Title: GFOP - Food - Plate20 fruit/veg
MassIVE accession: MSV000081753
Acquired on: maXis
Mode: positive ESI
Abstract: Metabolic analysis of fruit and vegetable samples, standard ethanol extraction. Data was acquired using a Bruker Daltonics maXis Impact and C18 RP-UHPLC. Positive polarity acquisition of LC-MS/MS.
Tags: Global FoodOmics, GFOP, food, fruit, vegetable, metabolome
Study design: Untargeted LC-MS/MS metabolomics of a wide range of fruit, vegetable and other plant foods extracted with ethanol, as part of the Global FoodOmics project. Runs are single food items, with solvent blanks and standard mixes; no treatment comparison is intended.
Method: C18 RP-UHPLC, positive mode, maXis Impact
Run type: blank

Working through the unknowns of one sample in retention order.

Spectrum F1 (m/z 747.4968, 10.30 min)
strong (>30%): 148.9966 [C2H7NaO4P+] 621.4832 744.4651 745.4726 747.4905 [C41H73NaO8P+ precursor]
medium (5-30%): 167.0082 [C2H9NaO5P+] 301.2160 [C20H29O2+] 465.2478 467.2567 [C25H40O6P+] 489.2287 573.4820 575.5005 576.5049 599.5037 600.5066 601.5181 602.5181 618.5671 619.4807 620.4722 622.4871 623.5032 [C39H68NaO4+] 625.5156 [C39H70NaO4+]
ID: C41H73NaO8P+; most likely C41H73O8P as [M+Na]+. No structure assigned. Likely class: Glycerophospholipids.
Possible structures for C41H73O8P [M+Na]+ (probability): 24% CCC=CCC=CCC=CCCCCCCCC(=O)OC(COC(=O)CCCCCCCC=CCCCCCCCC)COP(=O)(O)OCC; 7% CCCC=CCC=CCCCCCCCC(=O)OCC(COP(=O)(O)OCC)OC(=O)CCCCCCCCCC=CCC=CCCCCC; 69% none of these

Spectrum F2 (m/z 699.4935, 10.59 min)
strong (>30%): 573.4892 [C37H65O4+] 574.4927 575.5040 [C37H67O4+]
medium (5-30%): 123.1182 135.1174 [C10H15+] 183.0414 [C5H12O5P+] 203.0544 239.2359 [C16H31O+] 261.2224 [C18H29O+] 313.2747 [C19H37O3+] 335.2571 [C21H35O3+] 576.5087
weak (<5%): 95.0852 109.1013 121.1028 147.1125 155.0087 161.1301 190.9000 201.0523 262.2203 263.2373 317.2422 337.2727 575.4308 577.5096 599.4996 601.5209
ID: [M+H]+ of C39H71O8P; a weak lead is CCC=CCC=CCC=CCCCCCCCC(=O)OC(COC(=O)CCCCCCCCCCCCCCC)COP(=O)(O)OCC or something close to it. Likely class: Glycerophospholipids.
Possible structures for C39H71O8P [M+H]+ (probability): 67% CCC=CCC=CCC=CCCCCCCCC(=O)OC(COC(=O)CCCCCCCCCCCCCCC)COP(=O)(O)OCC; 4% CCC=CCC=CCC=CCCCCCCCC(=O)OCC(COP(=O)(O)OCC)OC(=O)CCCCCCCCCCCCCCC (in silico); 29% none of these

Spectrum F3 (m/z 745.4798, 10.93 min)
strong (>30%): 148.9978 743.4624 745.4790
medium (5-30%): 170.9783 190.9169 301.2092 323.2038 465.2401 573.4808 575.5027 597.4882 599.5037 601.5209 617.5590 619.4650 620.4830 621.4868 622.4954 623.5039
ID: Composition C41H71NaO8P+; not identified further. This scan alone may not settle the call.
